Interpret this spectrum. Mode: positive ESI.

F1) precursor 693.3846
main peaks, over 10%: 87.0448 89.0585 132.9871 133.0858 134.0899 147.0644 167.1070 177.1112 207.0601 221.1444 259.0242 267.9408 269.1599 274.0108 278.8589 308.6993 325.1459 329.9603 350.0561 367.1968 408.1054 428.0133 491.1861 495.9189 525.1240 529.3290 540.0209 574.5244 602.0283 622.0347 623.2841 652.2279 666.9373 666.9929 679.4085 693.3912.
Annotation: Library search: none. Ranked ion formulas (unconfirmed): C37H57O12+, score 0.26. Low-mass fragments fit 89.0585 C4H9O2+, 87.0448 C4H7O2+. Commonly read as 89.0585 (polyethylene glycol unit), though other structures fit. RT = 197 s

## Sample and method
Source: Homo sapiens
MS platform: maXis
Preparation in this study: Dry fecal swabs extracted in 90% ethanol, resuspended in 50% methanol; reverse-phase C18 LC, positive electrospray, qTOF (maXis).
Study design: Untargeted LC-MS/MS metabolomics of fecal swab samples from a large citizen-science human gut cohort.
Material: feces
Extract: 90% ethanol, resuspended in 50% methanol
Clinical group: unhealthy (not otherwise specified)
Study: AmericanGut3K dataset
Tags: Fecal
Accession: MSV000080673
